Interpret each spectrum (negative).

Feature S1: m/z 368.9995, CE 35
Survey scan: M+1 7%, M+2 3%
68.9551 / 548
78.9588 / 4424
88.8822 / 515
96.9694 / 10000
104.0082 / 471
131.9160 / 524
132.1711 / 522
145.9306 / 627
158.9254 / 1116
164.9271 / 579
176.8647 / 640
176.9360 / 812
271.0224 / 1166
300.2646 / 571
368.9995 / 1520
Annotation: Losses from the precursor: H3PO4 to 271.0224. Tentative formulas, best first: C7H15O13P2- (42% of fragment height). If right, neutral C7H16O13P2, [M-H]-. If C7H15O13P2-: fragment formulas: 271.0224 C7H12O9P-, 96.9694 H2O4P-, 78.9588 O3P-. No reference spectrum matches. Eluted at 13.9 min.

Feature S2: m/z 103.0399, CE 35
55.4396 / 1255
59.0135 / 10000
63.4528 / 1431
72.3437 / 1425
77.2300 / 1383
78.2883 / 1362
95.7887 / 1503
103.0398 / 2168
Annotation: Composition C4H7O3-; not identified further. A better scan would help confirm this. The spectrum may be mixed. Eluted at 12.8 min.
Assigned peaks: 59.0135 C2H3O2- (loss of C2H4O) | 103.0398 C4H7O3- precursor

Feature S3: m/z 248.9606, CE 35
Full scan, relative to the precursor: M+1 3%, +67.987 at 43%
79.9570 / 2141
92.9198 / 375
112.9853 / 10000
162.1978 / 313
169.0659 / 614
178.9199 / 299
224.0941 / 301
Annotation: Likely inorganic or metal-containing ion. A better scan would help confirm this. Eluted at 10.4 min.

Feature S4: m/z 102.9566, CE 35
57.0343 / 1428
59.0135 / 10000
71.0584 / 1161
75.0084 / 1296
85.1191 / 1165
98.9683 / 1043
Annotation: No confident formula. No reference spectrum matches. The spectrum may be mixed. Eluted at 13.5 min.

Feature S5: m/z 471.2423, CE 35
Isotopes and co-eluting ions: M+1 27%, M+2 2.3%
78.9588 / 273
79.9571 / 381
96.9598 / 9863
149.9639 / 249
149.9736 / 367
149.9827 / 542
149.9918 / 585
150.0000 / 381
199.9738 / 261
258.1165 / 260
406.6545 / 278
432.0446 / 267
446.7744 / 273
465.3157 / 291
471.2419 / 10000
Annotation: Ion C24H39O7S-, likely [M-H]- of C24H40O7S; structure open. Class: Steroids and steroid derivatives. A better scan would help confirm this. Eluted at 10.7 min.
Candidates for C24H40O7S [M-H]-, with the chance of each: 3-Ketopetromyzonol sulfate, CC(CCCOS(=O)(=O)O)C1CCC2C3C(O)CC4CC(=O)CCC4(C)C3CC(O)C12C: 0.13 | deoxycholic acid 12-sulfate, CC(CCC(=O)O)C1CCC2C3CCC4CC(O)CCC4(C)C3CC(OS(=O)(=O)O)C12C: 0.04 | Chenodeoxycholic acid sulfate, CC(CCC(=O)O)C1CCC2C3C(OS(=O)(=O)O)CC4CC(O)CCC4(C)C3CCC12C: 0.04 | Ursodeoxycholic acid 3-sulfate, CC(CCC(=O)O)C1CCC2C3C(O)CC4CC(OS(=O)(=O)O)CCC4(C)C3CCC12C: 0.04 | deoxycholic acid sulfate, CC(CCC(=O)OS(=O)(=O)O)C1CCC2C3C(O)CC4CCCCC4(C)C3CC(O)C12C: 0.03 | other: 0.72
Assigned peaks: 96.9598 HO4S- | 471.2419 C24H39O7S- precursor

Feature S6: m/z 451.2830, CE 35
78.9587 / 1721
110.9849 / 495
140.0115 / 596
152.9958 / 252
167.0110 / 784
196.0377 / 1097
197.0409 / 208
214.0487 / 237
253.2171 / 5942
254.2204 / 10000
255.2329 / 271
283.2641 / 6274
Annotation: Ion C22H44O7P-, likely [M-H]- of C22H45O7P; structure open. The spectrum may be mixed. Eluted at 10.7 min.
Candidates for C22H45O7P [M-H]-, with the chance of each: CCCCCCCCCCCCCCCCCC(=O)OCC(O)COP(=O)(O)OC: 0.44 | (2-methoxy-3-phosphonooxypropyl) octadecanoate, CCCCCCCCCCCCCCCCCC(=O)OCC(COP(=O)(O)O)OC: 0.05 | other: 0.51
Assigned peaks: 78.9587 O3P- | 110.9849 CH4O4P- | 167.0110 C4H8O5P- | 253.2171 C16H29O2- | 283.2641 C18H35O2-

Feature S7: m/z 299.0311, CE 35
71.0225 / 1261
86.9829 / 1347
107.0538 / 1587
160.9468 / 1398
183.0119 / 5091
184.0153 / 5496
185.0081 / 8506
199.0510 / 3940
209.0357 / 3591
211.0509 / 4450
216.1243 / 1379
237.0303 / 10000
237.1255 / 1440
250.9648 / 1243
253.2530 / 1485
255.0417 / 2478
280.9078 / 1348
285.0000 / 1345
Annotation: Composition C14H7N2O6-; not identified further. The spectrum may be mixed. Eluted at 11.2 min.

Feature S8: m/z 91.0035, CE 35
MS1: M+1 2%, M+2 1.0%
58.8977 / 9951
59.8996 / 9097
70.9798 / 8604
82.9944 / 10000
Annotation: Likely inorganic or metal-containing ion. Eluted at 11.0 min.

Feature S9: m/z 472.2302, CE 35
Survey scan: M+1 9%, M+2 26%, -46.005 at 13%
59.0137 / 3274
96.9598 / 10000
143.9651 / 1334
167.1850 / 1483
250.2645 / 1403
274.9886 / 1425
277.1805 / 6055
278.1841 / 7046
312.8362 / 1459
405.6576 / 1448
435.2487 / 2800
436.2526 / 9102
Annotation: Composition C23H36ClN2O6-; not identified further. The selected precursor is its M+1 isotope peak. Eluted at 9.8 min.

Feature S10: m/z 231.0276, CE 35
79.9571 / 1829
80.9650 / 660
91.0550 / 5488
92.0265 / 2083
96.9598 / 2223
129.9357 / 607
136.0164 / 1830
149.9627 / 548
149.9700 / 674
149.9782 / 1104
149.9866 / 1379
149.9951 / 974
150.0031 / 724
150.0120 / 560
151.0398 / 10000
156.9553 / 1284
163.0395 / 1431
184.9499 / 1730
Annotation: Ion formula probably C10H8NaO5-. Another ion of the same compound would help confirm this. The spectrum may be mixed. Eluted at 8.9 min.
Assigned peaks: 91.0550 C7H7- | 92.0265 C6H4O-• | 136.0164 C7H4O3-• | 151.0398 C8H7O3- (loss of C2HNaO2) | 163.0395 C9H7O3- (loss of CHNaO2)

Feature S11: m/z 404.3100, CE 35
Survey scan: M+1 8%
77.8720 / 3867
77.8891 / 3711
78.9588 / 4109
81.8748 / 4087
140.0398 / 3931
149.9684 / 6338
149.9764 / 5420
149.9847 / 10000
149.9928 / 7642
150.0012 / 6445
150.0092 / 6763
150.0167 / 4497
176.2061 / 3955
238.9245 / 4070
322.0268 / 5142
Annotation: Composition C22H43O6-; not identified further. The selected precursor is its M+1 isotope peak. Eluted at 11.4 min.

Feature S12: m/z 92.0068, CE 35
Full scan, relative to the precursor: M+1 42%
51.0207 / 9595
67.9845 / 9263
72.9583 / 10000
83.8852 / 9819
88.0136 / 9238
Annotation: Likely inorganic or metal-containing ion. Eluted at 13.8 min.

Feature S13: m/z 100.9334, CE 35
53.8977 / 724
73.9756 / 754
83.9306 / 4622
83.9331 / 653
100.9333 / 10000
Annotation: Likely inorganic or metal-containing ion. Eluted at 10.1 min.

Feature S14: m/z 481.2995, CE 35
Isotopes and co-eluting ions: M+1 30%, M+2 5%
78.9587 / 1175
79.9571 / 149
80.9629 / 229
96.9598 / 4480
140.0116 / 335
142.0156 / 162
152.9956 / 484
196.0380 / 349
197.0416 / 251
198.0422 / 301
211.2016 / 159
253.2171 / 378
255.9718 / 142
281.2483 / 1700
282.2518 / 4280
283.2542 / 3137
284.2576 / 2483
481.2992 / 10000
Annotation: Ion C27H45O5S-, likely [M-H]- of C27H46O5S; structure open. Eluted at 11.3 min.

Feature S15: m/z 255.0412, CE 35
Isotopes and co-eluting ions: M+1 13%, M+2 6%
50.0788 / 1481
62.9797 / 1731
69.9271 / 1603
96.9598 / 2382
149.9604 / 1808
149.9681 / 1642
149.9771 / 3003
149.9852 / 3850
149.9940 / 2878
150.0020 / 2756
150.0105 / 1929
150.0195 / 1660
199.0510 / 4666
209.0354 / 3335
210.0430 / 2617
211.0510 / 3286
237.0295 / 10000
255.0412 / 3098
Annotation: Ion formula probably C13H7N2O4-. Eluted at 9.0 min.
Assigned peaks: 150.0195 C7H4NO3- | 199.0510 C11H7N2O2- (loss of C2O2) | 211.0510 C12H7N2O2- (loss of CO2) | 255.0412 C13H7N2O4- precursor

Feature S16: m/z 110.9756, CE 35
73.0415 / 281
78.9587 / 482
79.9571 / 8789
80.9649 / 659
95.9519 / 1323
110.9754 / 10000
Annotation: Likely Methyl bisulfate, COS(=O)(=O)O (CH4O4S, [M-H]-). Class: Organic sulfuric acids and derivatives. The spectrum may be mixed. Eluted at 11.9 min.
Candidates for CH4O4S [M-H]-, with the chance of each: Methyl bisulfate, COS(=O)(=O)O: 0.81 | other: 0.19
Assigned peaks: 80.9649 HO3S- (loss of CH2O) | 110.9754 CH3O4S- precursor

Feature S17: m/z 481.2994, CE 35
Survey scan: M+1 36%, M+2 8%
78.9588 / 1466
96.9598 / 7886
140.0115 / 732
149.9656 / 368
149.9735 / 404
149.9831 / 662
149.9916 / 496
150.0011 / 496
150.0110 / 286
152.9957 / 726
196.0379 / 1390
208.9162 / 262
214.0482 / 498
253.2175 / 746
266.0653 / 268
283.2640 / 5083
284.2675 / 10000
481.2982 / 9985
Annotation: Ion formula probably C27H45O5S-. The call may need more than this one scan. Eluted at 9.7 min.
Candidates for C27H46O5S [M-H]-, with the chance of each: larsucosterol, CC(CCCC(C)(C)O)C1CCC2C3CC=C4CC(OS(=O)(=O)O)CCC4(C)C3CCC12C: 0.27 | hydroxycholesterol 3-sulfate, CC(C)C(O)CCC(C)C1CCC2C3CC=C4CC(OS(=O)(=O)O)CCC4(C)C3CCC12C: 0.04 | CC(C)CCCC(C)C1CCC2C3CC4OC45CC(OS(=O)(=O)O)CCC5(C)C3CCC12C: 0.03 | hydroxycholesterol 24-sulfate, CC(C)C(CCC(C)C1CCC2C3CC=C4CC(O)CCC4(C)C3CCC12C)OS(=O)(=O)O: 0.03 | other: 0.63
Assigned peaks: 96.9598 HO4S- | 196.0379 C9H8O5-• | 253.2175 C16H29O2- | 283.2640 C18H35O2- | 481.2982 C27H45O5S- precursor

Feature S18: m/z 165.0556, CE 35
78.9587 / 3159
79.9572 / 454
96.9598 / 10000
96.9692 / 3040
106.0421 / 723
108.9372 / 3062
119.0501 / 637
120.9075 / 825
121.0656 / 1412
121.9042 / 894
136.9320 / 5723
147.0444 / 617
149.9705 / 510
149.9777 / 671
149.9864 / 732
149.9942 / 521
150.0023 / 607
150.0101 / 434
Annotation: Composition C9H9O3-; not identified further. Much of the strong signal is not assigned to this ion. The spectrum may be mixed. Eluted at 12.7 min.

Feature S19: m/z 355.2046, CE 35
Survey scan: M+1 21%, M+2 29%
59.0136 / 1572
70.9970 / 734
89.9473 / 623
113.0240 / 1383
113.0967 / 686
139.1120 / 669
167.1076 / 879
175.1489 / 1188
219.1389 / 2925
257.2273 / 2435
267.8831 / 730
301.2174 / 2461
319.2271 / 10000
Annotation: Tentatively the lipid FA 20:4;O (C20H32O3, [M+Cl]-). Eluted at 10.5 min.
Assigned peaks: 59.0136 C2H3O2- | 113.0240 C5H5O3- | 113.0967 C7H13O- | 139.1120 C9H15O- | 167.1076 C10H15O2- | 175.1489 C13H19- | 219.1389 C14H19O2- | 257.2273 C19H29- (loss of CH3ClO3) | 301.2174 C20H29O2- (loss of H3ClO) | 319.2271 C20H31O3- (loss of HCl)

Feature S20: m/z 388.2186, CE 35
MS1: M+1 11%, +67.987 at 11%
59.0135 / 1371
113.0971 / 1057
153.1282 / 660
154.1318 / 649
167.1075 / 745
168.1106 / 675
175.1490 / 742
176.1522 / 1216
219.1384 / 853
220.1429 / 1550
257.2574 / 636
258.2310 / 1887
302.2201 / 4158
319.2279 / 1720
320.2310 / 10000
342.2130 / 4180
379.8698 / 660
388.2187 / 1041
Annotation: Losses from the precursor: CH2O2 to 342.2130. No confident formula. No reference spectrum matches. Eluted at 10.5 min.

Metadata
Organism: Homo sapiens
Mass spectrometer: Thermo Fusion Tribrid Orbitrap
Preparation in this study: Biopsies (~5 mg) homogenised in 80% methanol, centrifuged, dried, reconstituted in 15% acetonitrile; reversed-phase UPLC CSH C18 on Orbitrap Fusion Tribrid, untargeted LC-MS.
Run details: material: colon biopsy; clinical group: ulcerative colitis; treatment: before FMT-AID; factor: Pre-FMT; chromatography: Reversed phase; ACQUITY UPLC CSH C18 (100 x 1 mm, 1.7 um)
Dataset: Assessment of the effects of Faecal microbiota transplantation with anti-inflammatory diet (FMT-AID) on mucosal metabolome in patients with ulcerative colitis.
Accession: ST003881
